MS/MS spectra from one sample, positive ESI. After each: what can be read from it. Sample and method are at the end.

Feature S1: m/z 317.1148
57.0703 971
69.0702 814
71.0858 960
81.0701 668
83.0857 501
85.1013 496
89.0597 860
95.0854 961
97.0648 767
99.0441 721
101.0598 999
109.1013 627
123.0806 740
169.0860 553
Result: Tentative formulas, best first: C14H22O6P+, score 0.67; C19H18NaO3+, score 0.15. The first would be C14H21O6P as [M+H]+. If C14H22O6P+: main product ions: 169.0860 C9H13O3+, 109.1013 C8H13+, 101.0598 C5H9O2+, 99.0441 C5H7O2+, 97.0648 C6H9O+, 95.0854 C7H11+, 89.0597 C4H9O2+, 85.1013 C6H13+, 83.0857 C6H11+, 81.0701 C6H9+, 71.0858 C5H11+, 69.0702 C5H9+, 57.0703 C4H9+. tR 347 s.

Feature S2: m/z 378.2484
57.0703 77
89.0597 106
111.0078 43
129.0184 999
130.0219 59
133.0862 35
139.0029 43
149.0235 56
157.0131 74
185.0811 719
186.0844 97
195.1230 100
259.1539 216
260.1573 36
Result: Tentatively Tributyl citrate, CCCCOC(=O)CC(O)(CC(=O)OCCCC)C(=O)OCCCC (C18H32O7, [M+NH4]+). (p = 0.69). tR 348 s.
Peak assignments: 57.0703 C4H9+ | 89.0597 C4H9O2+ | 111.0078 C5H3O3+ | 129.0184 C5H5O4+ | 149.0235 C8H5O3+ | 157.0131 C6H5O5+ | 185.0811 C9H13O4+ (loss of C9H23NO3) | 195.1230 C8H19O5+ (loss of C10H17NO2) | 259.1539 C13H23O5+ (loss of C5H13NO2)
Candidates for C18H32O7 [M+NH4]+, with the chance of each: Tributyl citrate, CCCCOC(=O)CC(O)(CC(=O)OCCCC)C(=O)OCCCC 0.69 | tris(2-methylpropyl) 2-hydroxypropane-1,2,3-tricarboxylate, CC(C)COC(=O)CC(O)(CC(=O)OCC(C)C)C(=O)OCC(C)C 0.05 | dibutyl 2-(1-butylperoxyethenyl)-2-hydroxybutanedioate, C=C(OOCCCC)C(O)(CC(=O)OCCCC)C(=O)OCCCC 0.03 | something else 0.23

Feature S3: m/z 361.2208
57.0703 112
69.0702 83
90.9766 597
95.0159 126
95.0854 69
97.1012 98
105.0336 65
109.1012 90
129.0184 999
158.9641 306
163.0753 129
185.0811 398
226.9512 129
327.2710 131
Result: Tentatively Tributyl citrate, CCCCOC(=O)CC(O)(CC(=O)OCCCC)C(=O)OCCCC (C18H32O7, [M+H]+). (p = 0.55). tR 348 s.
Peak assignments: 57.0703 C4H9+ | 69.0702 C5H9+ | 95.0854 C7H11+ | 97.1012 C7H13+ | 105.0336 C7H5O+ | 109.1012 C8H13+ | 129.0184 C5H5O4+ | 163.0753 C10H11O2+ (loss of C8H22O5) | 185.0811 C9H13O4+ (loss of C9H20O3)
Candidates for C18H32O7 [M+H]+, with the chance of each: Tributyl citrate, CCCCOC(=O)CC(O)(CC(=O)OCCCC)C(=O)OCCCC 0.55 | dibutyl 2-(1-butylperoxyethenyl)-2-hydroxybutanedioate, C=C(OOCCCC)C(O)(CC(=O)OCCCC)C(=O)OCCCC 0.12 | tris(2-methylpropyl) 2-hydroxypropane-1,2,3-tricarboxylate, CC(C)COC(=O)CC(O)(CC(=O)OCC(C)C)C(=O)OCC(C)C 0.04 | CCCCOC(=O)CC(O)(CC(=O)OCC(C)C)C(=O)OCC(C)C 0.04 | something else 0.25

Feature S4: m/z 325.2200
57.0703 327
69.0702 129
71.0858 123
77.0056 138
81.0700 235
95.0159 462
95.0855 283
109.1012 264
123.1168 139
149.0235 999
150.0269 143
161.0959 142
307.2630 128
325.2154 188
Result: Best ion formula, uncertain: C18H30NO4+. The selected precursor is its M+1 isotope peak. (p = 0.80). tR 349 s.

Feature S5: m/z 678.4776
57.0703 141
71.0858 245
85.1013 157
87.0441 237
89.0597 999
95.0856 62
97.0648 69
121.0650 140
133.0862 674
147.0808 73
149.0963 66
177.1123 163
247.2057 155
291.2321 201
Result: Tentatively CC(C)CCCCCCc1ccc(OCCOCCOCCOCCOCCOCCOCCOCCOCCOCCO)cc1 or a related isomer (C35H64O11, [M+NH4]+). (p = 0.52). tR 351 s.
Peak assignments: 57.0703 C4H9+ | 71.0858 C5H11+ | 85.1013 C6H13+ | 87.0441 C4H7O2+ | 89.0597 C4H9O2+ | 95.0856 C7H11+ | 97.0648 C6H9O+ | 121.0650 C8H9O+ | 133.0862 C6H13O3+ | 147.0808 C10H11O+ | 149.0963 C10H13O+ | 177.1123 C8H17O4+ | 247.2057 C17H27O+ | 291.2321 C19H31O2+
Candidates for C35H64O11 [M+NH4]+, with the chance of each: CCCCCCCCCc1ccc(OCCOCCOCCOCCOCCOCCOCCOCCOCCOCCO)cc1 0.29 | CCCCCCC(C)(C)c1ccc(OCCOCCOCCOCCOCCOCCOCCOCCOCCOCCO)cc1 0.14 | CC(C)C(C)CC(C)(C)c1ccc(OCCOCCOCCOCCOCCOCCOCCOCCOCCOCCO)cc1 0.06 | CC(C)CCCCCCc1ccc(OCCOCCOCCOCCOCCOCCOCCOCCOCCOCCO)cc1 0.03 | something else 0.48

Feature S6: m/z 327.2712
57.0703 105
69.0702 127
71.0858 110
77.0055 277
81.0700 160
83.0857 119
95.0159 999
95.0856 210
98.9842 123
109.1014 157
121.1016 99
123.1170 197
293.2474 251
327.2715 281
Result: Low-mass fragments fit 123.1170 C9H15+, 121.1016 C9H13+, 109.1014 C8H13+, 95.0856 C7H11+, 83.0857 C6H11+, 81.0700 C6H9+, 71.0858 C5H11+, 69.0702 C5H9+, 57.0703 C4H9+. tR 352 s.

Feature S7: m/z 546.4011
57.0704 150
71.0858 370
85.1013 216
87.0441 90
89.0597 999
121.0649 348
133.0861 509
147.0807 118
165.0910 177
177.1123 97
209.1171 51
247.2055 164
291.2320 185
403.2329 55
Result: Tentatively CCCCCCCCCc1ccc(OCCOCCOCCOCCOCCOCCOCCO)cc1 or a related isomer (C29H52O8, [M+NH4]+). (p = 0.52). tR 352 s.
Peak assignments: 57.0704 C4H9+ | 71.0858 C5H11+ | 85.1013 C6H13+ | 87.0441 C4H7O2+ | 121.0649 C8H9O+ | 147.0807 C10H11O+ | 165.0910 C10H13O2+ | 209.1171 C12H17O3+ | 247.2055 C17H27O+ | 291.2320 C19H31O2+ | 403.2329 C20H35O8+ (loss of C9H21N)
Candidates for C29H52O8 [M+NH4]+, with the chance of each: CCCCCCCCCc1ccc(OCCOCCOCCOCCOCCOCCOCCO)cc1 0.22 | CCCCCCC(C)(C)c1ccc(OCCOCCOCCOCCOCCOCCOCCO)cc1 0.18 | something else 0.60

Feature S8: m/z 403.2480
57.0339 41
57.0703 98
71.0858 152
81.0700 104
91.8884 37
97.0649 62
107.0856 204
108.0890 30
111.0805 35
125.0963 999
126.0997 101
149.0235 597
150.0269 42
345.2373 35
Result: Ion C24H35O5+, likely [M+H]+ of C24H34O5; structure open. Likely class: Benzene and substituted derivatives. (p = 0.84). tR 354 s.
Peak assignments: 57.0339 C3H5O+ | 57.0703 C4H9+ | 71.0858 C5H11+ | 81.0700 C6H9+ | 97.0649 C6H9O+ | 107.0856 C8H11+ | 125.0963 C8H13O+ | 149.0235 C8H5O3+

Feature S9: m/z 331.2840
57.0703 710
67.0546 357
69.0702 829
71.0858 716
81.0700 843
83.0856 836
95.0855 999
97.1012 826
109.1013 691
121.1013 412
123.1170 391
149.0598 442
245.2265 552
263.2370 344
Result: Tentatively methyl 10,18-dihydroxyoctadecanoate, COC(=O)CCCCCCCCC(O)CCCCCCCCO or a related isomer (C19H38O4, [M+H]+). (p = 0.51). tR 355 s.
Peak assignments: 57.0703 C4H9+ | 67.0546 C5H7+ | 69.0702 C5H9+ | 71.0858 C5H11+ | 81.0700 C6H9+ | 83.0856 C6H11+ | 95.0855 C7H11+ | 97.1012 C7H13+ | 109.1013 C8H13+ | 121.1013 C9H13+ | 123.1170 C9H15+ | 245.2265 C18H29+ (loss of CH10O4) | 263.2370 C18H31O+ (loss of CH8O3)
Candidates for C19H38O4 [M+H]+, with the chance of each: methyl 9,18-dihydroxyoctadecanoate, COC(=O)CCCCCCCC(O)CCCCCCCCCO 0.18 | methyl 10,18-dihydroxyoctadecanoate, COC(=O)CCCCCCCCC(O)CCCCCCCCO 0.16 | methyl 9,10-dihydroxyoctadecanoate, CCCCCCCCC(O)C(O)CCCCCCCC(=O)OC 0.04 | something else 0.62

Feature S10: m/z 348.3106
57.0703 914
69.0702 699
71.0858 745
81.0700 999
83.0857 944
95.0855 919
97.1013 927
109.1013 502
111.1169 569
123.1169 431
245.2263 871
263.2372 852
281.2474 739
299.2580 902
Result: Ion C19H42NO4+, likely [M+NH4]+ of C19H38O4; structure open. (p = 0.99). tR 355 s.
Peak assignments: 57.0703 C4H9+ | 69.0702 C5H9+ | 71.0858 C5H11+ | 81.0700 C6H9+ | 83.0857 C6H11+ | 95.0855 C7H11+ | 97.1013 C7H13+ | 109.1013 C8H13+ | 111.1169 C8H15+ | 123.1169 C9H15+ | 245.2263 C18H29+ (loss of CH13NO4) | 263.2372 C18H31O+ (loss of CH11NO3) | 281.2474 C18H33O2+ (loss of CH9NO2) | 299.2580 C18H35O3+ (loss of CH7NO)
Candidates for C19H38O4 [M+NH4]+, with the chance of each: 10-hydroxy-9-methoxyoctadecanoic acid, CCCCCCCCC(O)C(CCCCCCCC(=O)O)OC 0.05 | 9-hydroxy-10-methoxyoctadecanoic acid, CCCCCCCCC(OC)C(O)CCCCCCCC(=O)O 0.05 | something else 0.90

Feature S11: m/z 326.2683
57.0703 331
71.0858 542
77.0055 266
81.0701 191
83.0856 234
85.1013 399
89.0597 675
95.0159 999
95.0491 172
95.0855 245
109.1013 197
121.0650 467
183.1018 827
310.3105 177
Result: Ion C19H36NO3+, likely [M+NH4]+ of C19H32O3; structure open. (p = 0.81). tR 355 s.
Peak assignments: 57.0703 C4H9+ | 71.0858 C5H11+ | 81.0701 C6H9+ | 83.0856 C6H11+ | 85.1013 C6H13+ | 95.0491 C6H7O+ | 95.0855 C7H11+ | 109.1013 C8H13+ | 121.0650 C8H9O+ | 183.1018 C10H15O3+ (loss of C9H21N)

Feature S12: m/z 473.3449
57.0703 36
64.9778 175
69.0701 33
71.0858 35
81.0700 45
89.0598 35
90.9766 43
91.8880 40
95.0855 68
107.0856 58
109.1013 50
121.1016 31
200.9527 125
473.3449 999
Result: Best ion formula, uncertain: C24H50NaO7+. This ion alone may not settle the call. tR 358 s.

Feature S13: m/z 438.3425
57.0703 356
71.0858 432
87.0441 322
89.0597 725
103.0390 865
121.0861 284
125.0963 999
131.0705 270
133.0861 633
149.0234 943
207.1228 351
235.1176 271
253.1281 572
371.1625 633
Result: Best ion formula, uncertain: C22H48NO7+. (p = 0.65). tR 360 s.
Peak assignments: 57.0703 C4H9+ | 71.0858 C5H11+ | 87.0441 C4H7O2+ | 89.0597 C4H9O2+ | 103.0390 C4H7O3+ | 121.0861 C5H13O3+ | 125.0963 C8H13O+ | 131.0705 C6H11O3+ | 133.0861 C6H13O3+ | 207.1228 C9H19O5+ | 235.1176 C10H19O6+ | 253.1281 C10H21O7+ (loss of C12H27N)
Candidates for C22H44O7 [M+NH4]+, with the chance of each: 3,6,9,12,15-Pentaoxaheptacosanoicacid, CCCCCCCCCCCCOCCOCCOCCOCCOCC(=O)O 0.17 | CCCCCCCCCCCCOC(=O)COCCOCCOCCOCCO (in silico) 0.07 | something else 0.76

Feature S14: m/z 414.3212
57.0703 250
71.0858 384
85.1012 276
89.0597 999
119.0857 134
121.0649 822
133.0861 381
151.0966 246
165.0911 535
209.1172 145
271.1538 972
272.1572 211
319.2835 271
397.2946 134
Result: Tentatively nonoxynol 4, CCCCCCCCCc1ccc(OCCOCCOCCOCCO)cc1 or a related isomer (C23H40O5, [M+NH4]+). (p = 0.51). tR 360 s.
Peak assignments: 57.0703 C4H9+ | 71.0858 C5H11+ | 85.1012 C6H13+ | 119.0857 C9H11+ | 121.0649 C8H9O+ | 151.0966 C6H15O4+ | 165.0911 C10H13O2+ | 209.1172 C12H17O3+ | 271.1538 C14H23O5+ (loss of C9H21N) | 319.2835 C18H39O4+ (loss of C5H5NO) | 397.2946 C23H41O5+ (loss of NH3)
Candidates for C23H40O5 [M+NH4]+, with the chance of each: CCCCCCC(C)(C)c1ccc(OCCOCCOCCOCCO)cc1 0.30 | nonoxynol 4, CCCCCCCCCc1ccc(OCCOCCOCCOCCO)cc1 0.19 | something else 0.51

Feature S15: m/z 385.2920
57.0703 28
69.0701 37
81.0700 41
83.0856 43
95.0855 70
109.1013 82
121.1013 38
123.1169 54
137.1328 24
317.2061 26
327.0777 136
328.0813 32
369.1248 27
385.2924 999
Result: Best ion formula, uncertain: C20H42NaO5+. This ion alone may not settle the call. (p = 0.53). tR 361 s.
Peak assignments: 57.0703 C4H9+ | 69.0701 C5H9+ | 81.0700 C6H9+ | 83.0856 C6H11+ | 95.0855 C7H11+ | 109.1013 C8H13+ | 121.1013 C9H13+ | 123.1169 C9H15+ | 137.1328 C10H17+ | 385.2924 C20H42NaO5+ precursor

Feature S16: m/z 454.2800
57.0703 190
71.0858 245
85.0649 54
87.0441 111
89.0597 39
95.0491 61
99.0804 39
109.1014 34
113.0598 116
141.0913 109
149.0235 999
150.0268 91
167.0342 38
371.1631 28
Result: Tentative formulas, best first: C24H40NO7+, score 0.82. If C24H40NO7+: assigned ions: 149.0235 C8H5O3+, 141.0913 C8H13O2+, 113.0598 C6H9O2+, 95.0491 C6H7O+, 87.0441 C4H7O2+, 85.0649 C5H9O+, 71.0858 C5H11+, 57.0703 C4H9+. tR 361 s.

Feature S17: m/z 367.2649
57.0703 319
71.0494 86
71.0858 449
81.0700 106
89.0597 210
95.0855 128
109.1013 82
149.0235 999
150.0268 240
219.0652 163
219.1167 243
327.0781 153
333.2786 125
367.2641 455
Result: Mass differences fit H2S to 333.2786. Low-mass fragments fit 109.1013 C8H13+, 95.0855 C7H11+, 89.0597 C4H9O2+, 81.0700 C6H9+, 71.0858 C5H11+, 71.0494 C4H7O+, 57.0703 C4H9+. tR 364 s.

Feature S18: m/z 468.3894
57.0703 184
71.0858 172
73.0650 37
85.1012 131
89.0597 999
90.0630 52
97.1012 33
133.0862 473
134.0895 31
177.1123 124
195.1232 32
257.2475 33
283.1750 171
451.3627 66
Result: Tentatively Hexaethylene glycol monododecyl ether, CCCCCCCCCCCCOCCOCCOCCOCCOCCOCCO or a related isomer (C24H50O7, [M+NH4]+). (p = 0.57). tR 366 s.
Peak assignments: 57.0703 C4H9+ | 71.0858 C5H11+ | 85.1012 C6H13+ | 283.1750 C12H27O7+ (loss of C12H27N) | 451.3627 C24H51O7+ (loss of NH3)
Candidates for C24H50O7 [M+NH4]+, with the chance of each: Hexaethylene glycol monododecyl ether, CCCCCCCCCCCCOCCOCCOCCOCCOCCOCCO 0.57 | something else 0.43

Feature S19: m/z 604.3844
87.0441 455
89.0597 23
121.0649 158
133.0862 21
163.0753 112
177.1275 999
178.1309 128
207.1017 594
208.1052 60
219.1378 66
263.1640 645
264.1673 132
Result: [M+NH4]+ of C34H50O8, probably Cc1cc(CCC(=O)OCCOCCOCCOC(=O)CCc2cc(C)c(O)c(C(C)(C)C)c2)cc(C(C)(C)C)c1O. (p = 0.85). tR 367 s.
Peak assignments: 87.0441 C4H7O2+ | 121.0649 C8H9O+ | 163.0753 C10H11O2+ | 177.1275 C12H17O+ (piece *Cc1cc(C)c(O)c(C(C)(C)C)c1) | 207.1017 C12H15O3+ | 219.1378 C14H19O2+ (piece *C(=O)CCc1cc(C)c(O)c(C(C)(C)C)c1) | 263.1640 C16H23O3+ (piece *CCOC(=O)CCc1cc(C)c(O)c(C(C)(C)C)c1)
Candidates for C34H50O8 [M+NH4]+, with the chance of each: Cc1cc(CCC(=O)OCCOCCOCCOC(=O)CCc2cc(C)c(O)c(C(C)(C)C)c2)cc(C(C)(C)C)c1O 0.85 | something else 0.15

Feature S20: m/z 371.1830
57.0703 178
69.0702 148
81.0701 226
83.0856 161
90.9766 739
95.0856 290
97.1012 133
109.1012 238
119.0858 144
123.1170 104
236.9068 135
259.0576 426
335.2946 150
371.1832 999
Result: Best ion formula, uncertain: C20H28NaO5+. (p = 0.57). tR 367 s.
Peak assignments: 57.0703 C4H9+ | 69.0702 C5H9+ | 81.0701 C6H9+ | 83.0856 C6H11+ | 95.0856 C7H11+ | 97.1012 C7H13+ | 109.1012 C8H13+ | 119.0858 C9H11+ | 123.1170 C9H15+ | 259.0576 C12H12NaO5+ (loss of C8H16) | 371.1832 C20H28NaO5+ precursor

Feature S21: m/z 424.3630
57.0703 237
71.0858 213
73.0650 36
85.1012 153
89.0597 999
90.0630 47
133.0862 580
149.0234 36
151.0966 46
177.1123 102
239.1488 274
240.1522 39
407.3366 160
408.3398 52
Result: Tentatively Laureth-5, CCCCCCCCCCCCOCCOCCOCCOCCOCCO or a related isomer (C22H46O6, [M+NH4]+). Likely class: Organooxygen compounds. (p = 0.69). tR 367 s.
Peak assignments: 57.0703 C4H9+ | 71.0858 C5H11+ | 85.1012 C6H13+ | 151.0966 C6H15O4+ | 239.1488 C10H23O6+ (loss of C12H27N) | 407.3366 C22H47O6+ (loss of NH3)
Candidates for C22H46O6 [M+NH4]+, with the chance of each: Laureth-5, CCCCCCCCCCCCOCCOCCOCCOCCOCCO 0.69 | CCCCCC(C)CCCCCOCCOCCOCCOCCOCCO 0.07 | CCCCCCCCC(C)CCOCCOCCOCCOCCOCCO 0.06 | CCCCCCC(C)CCCCOCCOCCOCCOCCOCCO 0.03 | something else 0.15

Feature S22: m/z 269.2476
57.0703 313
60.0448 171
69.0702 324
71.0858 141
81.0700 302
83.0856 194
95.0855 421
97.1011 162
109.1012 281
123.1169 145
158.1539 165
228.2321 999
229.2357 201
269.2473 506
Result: The ion is C17H33O2+. (p = 0.99). tR 367 s.
Peak assignments: 57.0703 C4H9+ | 69.0702 C5H9+ | 71.0858 C5H11+ (loss of C12H22O2) | 81.0700 C6H9+ (loss of C11H24O2) | 83.0856 C6H11+ (loss of C11H22O2) | 95.0855 C7H11+ (loss of C10H22O2) | 97.1011 C7H13+ (loss of C10H20O2) | 109.1012 C8H13+ (loss of C9H20O2) | 123.1169 C9H15+ (loss of C8H18O2) | 269.2473 C17H33O2+ precursor

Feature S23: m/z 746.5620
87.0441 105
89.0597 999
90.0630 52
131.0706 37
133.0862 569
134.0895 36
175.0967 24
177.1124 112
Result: Ion C37H80NO13+, likely [M+NH4]+ of C37H76O13; structure open. (p = 0.89). tR 368 s.
Peak assignments: 87.0441 C4H7O2+ | 89.0597 C4H9O2+ | 133.0862 C6H13O3+ | 177.1124 C8H17O4+
Candidates for C37H76O13 [M+NH4]+, with the chance of each: CCCCCCCCCCCCCOCCOCCOCCOCCOCCOCCOCCOCCOCCOCCOCCOCCO 0.46 | CC(C)CCCCCCCCCCOCCOCCOCCOCCOCCOCCOCCOCCOCCOCCOCCOCCO 0.04 | something else 0.50

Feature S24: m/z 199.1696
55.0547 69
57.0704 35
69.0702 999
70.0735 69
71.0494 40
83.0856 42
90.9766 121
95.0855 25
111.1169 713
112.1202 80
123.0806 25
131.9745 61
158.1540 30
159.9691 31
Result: Ion C12H23O2+, likely [M+H]+ of C12H22O2; structure open. (p = 0.87). tR 369 s.
Peak assignments: 55.0547 C4H7+ (loss of C8H16O2) | 69.0702 C5H9+ (loss of C7H14O2) | 71.0494 C4H7O+ (loss of C8H16O) | 83.0856 C6H11+ (loss of C6H12O2) | 111.1169 C8H15+ (loss of C4H8O2)

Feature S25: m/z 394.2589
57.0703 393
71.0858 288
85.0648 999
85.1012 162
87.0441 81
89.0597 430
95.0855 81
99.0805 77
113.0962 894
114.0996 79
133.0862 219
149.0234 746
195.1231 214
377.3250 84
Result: Ion C22H36NO5+, likely [M+NH4]+ of C22H32O5; structure open. (p = 0.82). tR 369 s.
Peak assignments: 57.0703 C4H9+ | 71.0858 C5H11+ | 85.0648 C5H9O+ | 85.1012 C6H13+ | 87.0441 C4H7O2+ | 95.0855 C7H11+ | 99.0805 C6H11O+ | 113.0962 C7H13O+ | 149.0234 C8H5O3+ | 195.1231 C8H19O5+ (loss of C14H17N)

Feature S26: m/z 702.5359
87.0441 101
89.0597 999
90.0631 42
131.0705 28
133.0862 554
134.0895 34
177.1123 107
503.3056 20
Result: Best ion formula, uncertain: C35H76NO12+. (p = 0.58). tR 369 s.
Peak assignments: 87.0441 C4H7O2+ | 89.0597 C4H9O2+ | 133.0862 C6H13O3+ | 177.1123 C8H17O4+
Candidates for C35H72O12 [M+NH4]+, with the chance of each: CCCCCCCCCCCCCOCCOCCOCCOCCOCCOCCOCCOCCOCCOCCOCCO 0.41 | something else 0.59

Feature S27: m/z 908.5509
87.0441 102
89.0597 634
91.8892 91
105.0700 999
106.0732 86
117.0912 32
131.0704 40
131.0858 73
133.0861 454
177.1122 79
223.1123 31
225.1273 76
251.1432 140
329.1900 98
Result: Low-mass fragments fit 133.0861 C6H13O3+, 131.0858 C10H11+, 105.0700 C8H9+, 89.0597 C4H9O2+, 87.0441 C4H7O2+. tR 370 s.

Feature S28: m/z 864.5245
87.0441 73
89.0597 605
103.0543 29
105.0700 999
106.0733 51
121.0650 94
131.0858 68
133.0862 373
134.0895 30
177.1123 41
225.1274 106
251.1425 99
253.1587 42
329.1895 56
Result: Low-mass fragments fit 133.0862 C6H13O3+, 131.0858 C10H11+, 121.0650 C8H9O+, 105.0700 C8H9+, 89.0597 C4H9O2+, 87.0441 C4H7O2+. tR 370 s.

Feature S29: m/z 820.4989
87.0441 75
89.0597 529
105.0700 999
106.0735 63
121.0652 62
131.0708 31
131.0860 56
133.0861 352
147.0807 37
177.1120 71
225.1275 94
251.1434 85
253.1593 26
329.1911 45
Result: Low-mass fragments fit 133.0861 C6H13O3+, 131.0860 C10H11+, 121.0652 C8H9O+, 105.0700 C8H9+, 89.0597 C4H9O2+, 87.0441 C4H7O2+. tR 372 s.

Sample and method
Run details: blank injection
